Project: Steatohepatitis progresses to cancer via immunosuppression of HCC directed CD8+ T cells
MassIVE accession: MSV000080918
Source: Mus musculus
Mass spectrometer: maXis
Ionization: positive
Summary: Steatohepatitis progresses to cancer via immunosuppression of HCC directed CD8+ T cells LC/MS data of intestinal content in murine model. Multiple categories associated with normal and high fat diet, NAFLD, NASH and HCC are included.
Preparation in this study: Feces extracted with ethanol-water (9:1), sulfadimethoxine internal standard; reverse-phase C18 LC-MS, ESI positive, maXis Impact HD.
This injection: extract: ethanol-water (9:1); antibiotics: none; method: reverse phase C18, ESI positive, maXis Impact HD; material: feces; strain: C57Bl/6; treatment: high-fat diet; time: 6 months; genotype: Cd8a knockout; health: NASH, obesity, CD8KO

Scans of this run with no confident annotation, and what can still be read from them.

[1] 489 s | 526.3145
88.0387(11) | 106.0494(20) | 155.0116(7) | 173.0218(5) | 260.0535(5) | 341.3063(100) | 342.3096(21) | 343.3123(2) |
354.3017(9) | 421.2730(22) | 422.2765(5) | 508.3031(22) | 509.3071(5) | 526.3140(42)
Probably LPS 18:0, C24H48NO9P, as [M+H]+.
Fragment ions: 88.0387 C3H6NO2+ | 106.0494 C3H8NO3+ | 173.0218 C3H10O6P+ | 341.3063 C21H41O3+ | 354.3017 C21H40NO3+ | 421.2730 C21H42O6P+ | 508.3031 C24H47NO8P+ (loss of H2O) | 526.3140 C24H49NO9P+ (precursor)

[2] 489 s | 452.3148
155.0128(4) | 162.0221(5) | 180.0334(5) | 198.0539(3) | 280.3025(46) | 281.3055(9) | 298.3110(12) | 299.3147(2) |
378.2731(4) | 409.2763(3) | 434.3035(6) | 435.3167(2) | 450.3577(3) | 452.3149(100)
A weak lead: LPE O-17:1, C22H46NO6P, [M+H]+.
Fragment ions: 280.3025 C19H38N+ | 298.3110 C19H40NO+ | 434.3035 C22H45NO5P+ (loss of H2O) | 452.3149 C22H47NO6P+ (precursor)

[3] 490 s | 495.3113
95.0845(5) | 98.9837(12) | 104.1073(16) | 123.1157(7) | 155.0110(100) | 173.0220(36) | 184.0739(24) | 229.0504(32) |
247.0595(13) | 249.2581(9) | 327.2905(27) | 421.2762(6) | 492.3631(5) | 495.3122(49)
Probably LPG O-18:2, C24H47O8P, as [M+H]+.
Fragment ions: 95.0845 C7H11+ | 98.9837 H4O4P+ | 123.1157 C9H15+ | 155.0110 C3H8O5P+ | 249.2581 C18H33+ | 327.2905 C20H39O3+ | 421.2762 C21H42O6P+ (loss of C3H6O2) | 495.3122 C24H48O8P+ (precursor)

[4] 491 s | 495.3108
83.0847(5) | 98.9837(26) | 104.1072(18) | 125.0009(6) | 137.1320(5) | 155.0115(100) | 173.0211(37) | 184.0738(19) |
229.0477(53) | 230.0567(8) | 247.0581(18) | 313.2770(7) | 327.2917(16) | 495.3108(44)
Probably LPG O-18:2, C24H47O8P, as [M+H]+.
Fragment ions: 83.0847 C6H11+ | 98.9837 H4O4P+ | 125.0009 C2H6O4P+ | 137.1320 C10H17+ | 155.0115 C3H8O5P+ | 173.0211 C3H10O6P+ | 229.0477 C6H14O7P+ | 247.0581 C6H16O8P+ | 313.2770 C19H37O3+ | 327.2917 C20H39O3+ | 495.3108 C24H48O8P+ (precursor)

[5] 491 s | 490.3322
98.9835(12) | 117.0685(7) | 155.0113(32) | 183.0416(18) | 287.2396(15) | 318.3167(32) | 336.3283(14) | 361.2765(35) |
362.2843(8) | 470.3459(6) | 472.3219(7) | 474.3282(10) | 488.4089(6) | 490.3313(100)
A weak lead: LPE O-20:3, C25H48NO6P, [M+H]+. A better scan would help confirm this.
Fragment ions: 98.9835 H4O4P+ | 155.0113 C3H8O5P+ | 183.0416 C5H12O5P+ | 318.3167 C22H40N+ | 336.3283 C22H42NO+ | 361.2765 C23H37O3+ | 362.2843 C19H41NO3P+ | 472.3219 C25H47NO5P+ (loss of H2O) | 490.3313 C25H49NO6P+ (precursor)

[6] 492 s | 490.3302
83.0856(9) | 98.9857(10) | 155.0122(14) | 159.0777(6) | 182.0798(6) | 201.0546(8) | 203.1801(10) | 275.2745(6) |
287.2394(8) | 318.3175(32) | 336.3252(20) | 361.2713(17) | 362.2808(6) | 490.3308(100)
A weak lead: LPE O-20:3, C25H48NO6P, [M+H]+. A better scan would help confirm this.
Fragment ions: 83.0856 C6H11+ | 98.9857 H4O4P+ | 182.0798 C9H12NO3+ | 203.1801 C15H23+ | 275.2745 C20H35+ | 318.3175 C22H40N+ | 336.3252 C22H42NO+ | 361.2713 C23H37O3+ | 362.2808 C19H41NO3P+ | 490.3308 C25H49NO6P+ (precursor)

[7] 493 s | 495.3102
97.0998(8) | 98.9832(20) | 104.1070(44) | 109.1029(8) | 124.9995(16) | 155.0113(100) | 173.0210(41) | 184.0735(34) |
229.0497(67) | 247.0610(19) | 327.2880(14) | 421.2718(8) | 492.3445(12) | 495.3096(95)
Small ions: 109.1029 C8H13+, 104.1070 C5H14NO+, 97.0998 C7H13+. Possible markers: 104.1070 (choline).

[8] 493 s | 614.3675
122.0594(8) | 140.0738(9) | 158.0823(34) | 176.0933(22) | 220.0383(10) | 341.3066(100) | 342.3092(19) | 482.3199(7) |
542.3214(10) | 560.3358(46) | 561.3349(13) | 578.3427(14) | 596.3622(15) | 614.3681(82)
Losses from the precursor: 2 H2O to 578.3427, 3 H2O to 560.3358.
